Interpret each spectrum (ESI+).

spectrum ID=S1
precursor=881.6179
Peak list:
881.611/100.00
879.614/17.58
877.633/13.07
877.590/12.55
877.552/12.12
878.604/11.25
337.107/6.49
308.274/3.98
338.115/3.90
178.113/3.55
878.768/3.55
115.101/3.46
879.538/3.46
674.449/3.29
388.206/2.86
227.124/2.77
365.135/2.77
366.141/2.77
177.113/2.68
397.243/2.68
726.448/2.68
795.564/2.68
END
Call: Ion formula probably C44H90NaO15+. This ion alone may not settle the call. RT = 5.6 min

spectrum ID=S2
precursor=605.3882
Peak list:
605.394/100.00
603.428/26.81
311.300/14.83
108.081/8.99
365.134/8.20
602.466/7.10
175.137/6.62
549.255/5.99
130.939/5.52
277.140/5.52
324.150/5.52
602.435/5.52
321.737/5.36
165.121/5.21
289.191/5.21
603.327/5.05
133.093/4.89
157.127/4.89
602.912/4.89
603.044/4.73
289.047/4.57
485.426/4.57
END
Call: By mass alone: 165.121 C6H17N2O3+, 108.081 C7H10N+. RT = 5.6 min

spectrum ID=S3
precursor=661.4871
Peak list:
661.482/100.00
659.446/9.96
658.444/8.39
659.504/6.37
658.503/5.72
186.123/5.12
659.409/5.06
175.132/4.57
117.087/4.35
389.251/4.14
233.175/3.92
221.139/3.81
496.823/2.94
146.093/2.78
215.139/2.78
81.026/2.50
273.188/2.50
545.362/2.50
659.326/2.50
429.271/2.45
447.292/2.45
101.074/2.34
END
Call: Composition C34H70NaO10+; not identified further. This ion alone may not settle the call. RT = 5.6 min

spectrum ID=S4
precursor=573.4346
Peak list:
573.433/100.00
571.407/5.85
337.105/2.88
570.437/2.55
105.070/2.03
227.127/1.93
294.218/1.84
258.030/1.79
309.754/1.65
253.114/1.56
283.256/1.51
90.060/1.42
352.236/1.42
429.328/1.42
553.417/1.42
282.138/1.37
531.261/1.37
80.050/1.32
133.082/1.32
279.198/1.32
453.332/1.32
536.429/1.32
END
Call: Composition C30H62NaO8+; not identified further. This ion alone may not settle the call. RT = 5.7 min

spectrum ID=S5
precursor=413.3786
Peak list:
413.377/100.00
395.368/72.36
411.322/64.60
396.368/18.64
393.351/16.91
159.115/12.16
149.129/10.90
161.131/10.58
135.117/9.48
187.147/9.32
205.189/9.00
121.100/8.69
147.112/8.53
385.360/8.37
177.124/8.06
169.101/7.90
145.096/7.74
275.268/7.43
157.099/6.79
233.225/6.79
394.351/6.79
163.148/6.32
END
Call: Ion formula probably C29H49O+. RT = 5.7 min

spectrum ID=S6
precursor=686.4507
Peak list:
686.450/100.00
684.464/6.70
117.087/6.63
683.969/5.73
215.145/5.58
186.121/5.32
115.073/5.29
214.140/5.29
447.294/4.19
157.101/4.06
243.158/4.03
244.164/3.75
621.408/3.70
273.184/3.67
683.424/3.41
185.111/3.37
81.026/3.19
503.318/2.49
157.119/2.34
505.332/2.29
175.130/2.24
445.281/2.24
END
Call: By mass alone: 157.101 C12H13+. RT = 5.8 min

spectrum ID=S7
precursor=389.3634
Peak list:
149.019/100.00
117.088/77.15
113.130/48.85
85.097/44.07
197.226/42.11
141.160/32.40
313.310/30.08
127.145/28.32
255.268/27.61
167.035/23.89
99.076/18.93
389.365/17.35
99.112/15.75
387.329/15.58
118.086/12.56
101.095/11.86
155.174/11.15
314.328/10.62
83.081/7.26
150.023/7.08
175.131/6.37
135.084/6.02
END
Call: Ion formula probably C23H49O4+. Much of the strong signal is not assigned to this ion. RT = 5.9 min

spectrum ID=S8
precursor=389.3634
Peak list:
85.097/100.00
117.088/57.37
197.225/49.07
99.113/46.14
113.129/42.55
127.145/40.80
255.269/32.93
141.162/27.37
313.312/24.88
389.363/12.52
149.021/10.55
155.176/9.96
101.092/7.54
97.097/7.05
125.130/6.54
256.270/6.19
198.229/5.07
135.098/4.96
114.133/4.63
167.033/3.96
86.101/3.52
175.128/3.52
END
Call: Ion formula probably C23H49O4+. Much of the strong signal is not assigned to this ion. RT = 5.9 min

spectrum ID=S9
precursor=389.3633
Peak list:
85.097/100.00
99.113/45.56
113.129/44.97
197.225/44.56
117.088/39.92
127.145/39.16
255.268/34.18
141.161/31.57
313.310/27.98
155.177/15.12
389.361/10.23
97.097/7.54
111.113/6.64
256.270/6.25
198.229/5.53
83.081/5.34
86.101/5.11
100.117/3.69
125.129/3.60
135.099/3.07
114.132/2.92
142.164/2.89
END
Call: Ion formula probably C23H49O4+. Much of the strong signal is not assigned to this ion. RT = 5.9 min

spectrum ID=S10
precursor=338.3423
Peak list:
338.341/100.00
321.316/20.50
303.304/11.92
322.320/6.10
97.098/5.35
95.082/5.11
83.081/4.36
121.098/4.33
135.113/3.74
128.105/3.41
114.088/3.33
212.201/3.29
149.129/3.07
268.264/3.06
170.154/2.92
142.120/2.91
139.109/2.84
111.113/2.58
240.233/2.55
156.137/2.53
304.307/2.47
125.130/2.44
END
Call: Likely formula C22H43NO ([M+H]+, ion C22H44NO+). This scan alone may not settle the call. RT = 5.9 min.
Assigned peaks: 338.341: C22H44NO+ (precursor); 321.316: C22H41O+ (loss of NH3); 303.304: C22H39+ (loss of H2O + NH3); 268.264: C17H34NO+ (loss of C5H10); 240.233: C15H30NO+ (loss of C7H14); 212.201: C13H26NO+ (loss of C9H18); 170.154: C10H20NO+ (loss of C12H24); 156.137: C9H18NO+ (loss of C13H26); 139.109: C9H15O+ (loss of C13H29N); 125.130: C9H17+

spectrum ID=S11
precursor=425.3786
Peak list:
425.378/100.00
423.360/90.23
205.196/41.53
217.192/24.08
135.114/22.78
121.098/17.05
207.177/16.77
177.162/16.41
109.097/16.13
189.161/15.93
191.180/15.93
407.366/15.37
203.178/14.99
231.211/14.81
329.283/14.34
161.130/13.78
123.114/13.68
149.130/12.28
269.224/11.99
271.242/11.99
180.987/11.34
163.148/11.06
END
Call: Composition C30H49O+; not identified further. RT = 5.9 min.
Assigned peaks: 425.378: C30H49O+ (precursor); 407.366: C30H47+ (loss of H2O); 329.283: C23H37O+ (loss of C7H12); 271.242: C20H31+ (loss of C10H18O); 269.224: C20H29+ (loss of C10H20O); 231.211: C17H27+ (loss of C13H22O); 217.192: C16H25+; 205.196: C15H25+; 203.178: C15H23+; 191.180: C14H23+; 189.161: C14H21+; 177.162: C13H21+; 163.148: C12H19+; 161.130: C12H17+

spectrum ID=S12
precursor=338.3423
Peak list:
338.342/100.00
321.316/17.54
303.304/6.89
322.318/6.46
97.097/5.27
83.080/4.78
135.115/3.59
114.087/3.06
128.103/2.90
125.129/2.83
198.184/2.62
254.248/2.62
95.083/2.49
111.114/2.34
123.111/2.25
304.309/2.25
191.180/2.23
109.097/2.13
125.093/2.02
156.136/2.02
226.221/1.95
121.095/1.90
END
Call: Tentatively the lipid FA 22:1 amide (C22H43NO, [M+H]+). This scan alone may not settle the call. RT = 5.9 min.
Assigned peaks: 338.342: C22H44NO+ (precursor); 321.316: C22H41O+ (loss of NH3); 303.304: C22H39+ (loss of H2O + NH3); 254.248: C16H32NO+ (loss of C6H12); 198.184: C12H24NO+ (loss of C10H20); 156.136: C9H18NO+ (loss of C13H26); 135.115: C10H15+

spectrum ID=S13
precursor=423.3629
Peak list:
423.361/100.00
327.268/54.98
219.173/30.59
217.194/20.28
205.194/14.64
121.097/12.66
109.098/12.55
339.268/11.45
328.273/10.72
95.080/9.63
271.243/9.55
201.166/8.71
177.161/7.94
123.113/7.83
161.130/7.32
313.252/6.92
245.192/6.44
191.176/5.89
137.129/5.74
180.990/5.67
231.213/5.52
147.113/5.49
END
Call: Likely formula C30H46O ([M+H]+, ion C30H47O+). RT = 6.0 min.
Assigned peaks: 423.361: C30H47O+ (precursor); 339.268: C24H35O+ (loss of C6H12); 327.268: C23H35O+ (loss of C7H12); 313.252: C22H33O+ (loss of C8H14); 271.243: C20H31+ (loss of C10H16O); 219.173: C15H23O+; 217.194: C16H25+; 205.194: C15H25+; 161.130: C12H17+

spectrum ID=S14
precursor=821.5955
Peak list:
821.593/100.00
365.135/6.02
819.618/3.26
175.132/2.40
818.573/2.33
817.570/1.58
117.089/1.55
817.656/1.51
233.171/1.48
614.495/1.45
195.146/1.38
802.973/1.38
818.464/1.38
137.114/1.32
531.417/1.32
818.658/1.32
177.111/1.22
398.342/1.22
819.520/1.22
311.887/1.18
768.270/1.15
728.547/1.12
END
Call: Ion formula probably C42H86NaO13+. This ion alone may not settle the call. RT = 6.0 min

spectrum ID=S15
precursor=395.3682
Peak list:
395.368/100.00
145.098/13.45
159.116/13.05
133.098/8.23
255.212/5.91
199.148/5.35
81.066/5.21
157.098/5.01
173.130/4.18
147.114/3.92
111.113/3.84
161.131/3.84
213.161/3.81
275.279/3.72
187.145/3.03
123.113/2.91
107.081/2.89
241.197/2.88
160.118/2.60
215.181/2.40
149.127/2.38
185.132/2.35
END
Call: Ion formula probably C29H47+. This scan alone may not settle the call. RT = 6.0 min

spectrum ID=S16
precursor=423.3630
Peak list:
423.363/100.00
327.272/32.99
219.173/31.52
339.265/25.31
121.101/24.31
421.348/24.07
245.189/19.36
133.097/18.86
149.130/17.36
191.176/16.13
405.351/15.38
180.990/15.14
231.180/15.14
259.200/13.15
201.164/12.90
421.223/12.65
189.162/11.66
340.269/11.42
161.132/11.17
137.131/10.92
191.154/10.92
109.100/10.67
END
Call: Ion formula probably C30H47O+. This scan alone may not settle the call. RT = 6.0 min

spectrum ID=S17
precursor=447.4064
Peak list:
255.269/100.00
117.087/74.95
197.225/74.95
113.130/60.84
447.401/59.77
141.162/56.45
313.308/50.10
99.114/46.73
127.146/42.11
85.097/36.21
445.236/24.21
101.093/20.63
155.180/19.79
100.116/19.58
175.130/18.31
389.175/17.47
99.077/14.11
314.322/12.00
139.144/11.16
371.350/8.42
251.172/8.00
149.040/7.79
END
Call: Likely formula C26H54O5 ([M+H]+, ion C26H55O5+). RT = 6.0 min.
Candidates for C26H54O5 [M+H]+, with the chance of each: CCCCCCCCCCCCCCOCC(C)OCC(C)OCC(C)OCC(C)O (in silico): 0.15; CCCCCCCCCCC(CCC)OC(C)COC(C)COC(C)COC(C)CO: 0.06; none of these: 0.79
Assigned peaks: 447.401: C26H55O5+ (precursor); 371.350: C23H47O3+ (loss of C3H8O2); 313.308: C20H41O2+ (loss of C6H14O3); 255.269: C17H35O+ (loss of C9H20O4); 197.225: C14H29+; 175.130: C9H19O3+; 155.180: C11H23+; 141.162: C10H21+; 127.146: C9H19+

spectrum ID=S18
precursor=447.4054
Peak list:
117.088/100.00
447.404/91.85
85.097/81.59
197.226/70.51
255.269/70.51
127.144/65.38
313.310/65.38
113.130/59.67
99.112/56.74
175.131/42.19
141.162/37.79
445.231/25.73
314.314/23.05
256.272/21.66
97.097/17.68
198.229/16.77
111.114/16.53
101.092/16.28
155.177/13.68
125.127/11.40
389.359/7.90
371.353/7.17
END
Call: Likely formula C26H54O5 ([M+H]+, ion C26H55O5+). Much of the strong signal is not assigned to this ion. RT = 6.0 min

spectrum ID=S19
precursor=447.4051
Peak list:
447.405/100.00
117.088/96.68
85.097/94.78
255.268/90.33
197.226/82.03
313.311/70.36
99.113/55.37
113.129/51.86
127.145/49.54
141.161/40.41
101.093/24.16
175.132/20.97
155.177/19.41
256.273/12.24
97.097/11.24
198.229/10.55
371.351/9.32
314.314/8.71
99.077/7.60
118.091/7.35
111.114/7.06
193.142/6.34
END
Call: Likely formula C26H54O5 ([M+H]+, ion C26H55O5+). Much of the strong signal is not assigned to this ion. RT = 6.1 min

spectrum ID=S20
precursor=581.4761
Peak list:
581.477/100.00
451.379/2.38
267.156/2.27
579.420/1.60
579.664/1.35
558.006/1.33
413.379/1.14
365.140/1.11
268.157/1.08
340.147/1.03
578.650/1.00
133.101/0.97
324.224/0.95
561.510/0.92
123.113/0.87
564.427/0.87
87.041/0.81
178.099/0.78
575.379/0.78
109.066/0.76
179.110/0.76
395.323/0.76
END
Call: By mass alone: 133.101 C10H13+, 109.066 C7H9O+. RT = 6.2 min

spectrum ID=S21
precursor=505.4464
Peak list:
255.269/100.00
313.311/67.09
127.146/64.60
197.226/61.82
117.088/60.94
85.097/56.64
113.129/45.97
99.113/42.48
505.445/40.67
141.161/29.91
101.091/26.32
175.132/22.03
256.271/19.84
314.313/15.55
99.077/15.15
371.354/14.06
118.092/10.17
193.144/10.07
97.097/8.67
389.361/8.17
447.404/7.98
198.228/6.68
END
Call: Ion formula probably C29H61O6+. RT = 6.2 min.
Candidates for C29H60O6 [M+H]+, with the chance of each: CCCCCCCCCCCCCCOCC(C)OCC(C)OCC(C)OCC(C)OCC(C)O (in silico): 0.14; none of these: 0.86
Assigned peaks: 505.445: C29H61O6+ (precursor); 447.404: C26H55O5+ (loss of C3H6O); 389.361: C23H49O4+ (loss of C6H12O2); 371.354: C23H47O3+ (loss of C6H14O3); 313.311: C20H41O2+ (loss of C9H20O4); 255.269: C17H35O+; 197.226: C14H29+; 193.144: C9H21O4+; 175.132: C9H19O3+; 127.146: C9H19+

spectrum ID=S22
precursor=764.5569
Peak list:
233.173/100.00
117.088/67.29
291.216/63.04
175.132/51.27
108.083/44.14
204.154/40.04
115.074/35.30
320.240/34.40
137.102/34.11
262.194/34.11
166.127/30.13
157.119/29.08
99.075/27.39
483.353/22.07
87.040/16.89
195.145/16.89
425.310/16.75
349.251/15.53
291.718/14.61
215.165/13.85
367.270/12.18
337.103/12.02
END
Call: Tentatively the lipid HexCer 36:2;O3 (C42H79NO9, [M+Na]+). This ion alone may not settle the call. RT = 6.2 min.
Assigned peaks: 425.310: C21H45O8+; 367.270: C18H39O7+; 320.240: C16H34NO5+; 291.216: C15H31O5+; 233.173: C12H25O4+; 215.165: C12H23O3+; 175.132: C9H19O3+; 115.074: C6H11O2+

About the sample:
Species: Homo sapiens
Acquired on: maXis
Clinical group: healthy
Material: skin
Project: DrugMetabolism
